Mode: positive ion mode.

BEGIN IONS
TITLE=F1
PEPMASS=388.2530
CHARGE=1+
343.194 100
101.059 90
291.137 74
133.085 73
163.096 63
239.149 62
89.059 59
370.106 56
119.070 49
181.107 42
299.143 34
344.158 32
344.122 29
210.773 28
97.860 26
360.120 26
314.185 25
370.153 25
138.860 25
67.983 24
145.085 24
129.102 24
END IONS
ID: Ion formula probably C16H38NO9+. Observed at 0.9 min.
Assigned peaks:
- 343.194: C14H31O9+ (C2H7N lost)
- 239.149: C13H21NO3+•
- 181.107: C7H17O5+
- 163.096: C7H15O4+
- 145.085: C7H13O3+
- 133.085: C6H13O3+
- 119.070: C5H11O3+
- 101.059: C5H9O2+
- 89.059: C4H9O2+

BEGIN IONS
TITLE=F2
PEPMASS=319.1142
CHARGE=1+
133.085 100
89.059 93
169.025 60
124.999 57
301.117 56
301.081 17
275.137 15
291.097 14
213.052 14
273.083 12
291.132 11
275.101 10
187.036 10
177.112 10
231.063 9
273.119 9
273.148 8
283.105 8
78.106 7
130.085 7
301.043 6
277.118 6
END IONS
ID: Ion formula probably C15H20NaO6+. Another ion of the same compound would help confirm this. Observed at 1.3 min.
Assigned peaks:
- 231.063: C13H11O4+ (C2H9NaO2 lost)
- 213.052: C13H9O3+ (C2H11NaO3 lost)
- 187.036: C9H8NaO3+ (C6H12O3 lost)
- 169.025: C9H6NaO2+ (C6H14O4 lost)
- 133.085: C6H13O3+ (C9H7NaO3 lost)
- 89.059: C4H9O2+

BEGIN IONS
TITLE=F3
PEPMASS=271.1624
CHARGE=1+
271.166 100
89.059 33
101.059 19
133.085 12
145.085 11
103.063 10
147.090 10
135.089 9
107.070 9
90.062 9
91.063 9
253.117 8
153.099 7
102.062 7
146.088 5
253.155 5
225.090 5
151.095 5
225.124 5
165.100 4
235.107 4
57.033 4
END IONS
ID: By mass alone: 151.095 C6H15O4+, 145.085 C7H13O3+, 133.085 C6H13O3+, 107.070 C4H11O3+, 101.059 C5H9O2+, 89.059 C4H9O2+, 57.033 C3H5O+. Commonly read as 133.085 (polyethylene glycol unit), 89.059 (polyethylene glycol unit), though other structures fit. No confident formula. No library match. Observed at 1.9 min.

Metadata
Source given for the study: environmental samples
Acquired on: LTQ Orbitrap Elite
Run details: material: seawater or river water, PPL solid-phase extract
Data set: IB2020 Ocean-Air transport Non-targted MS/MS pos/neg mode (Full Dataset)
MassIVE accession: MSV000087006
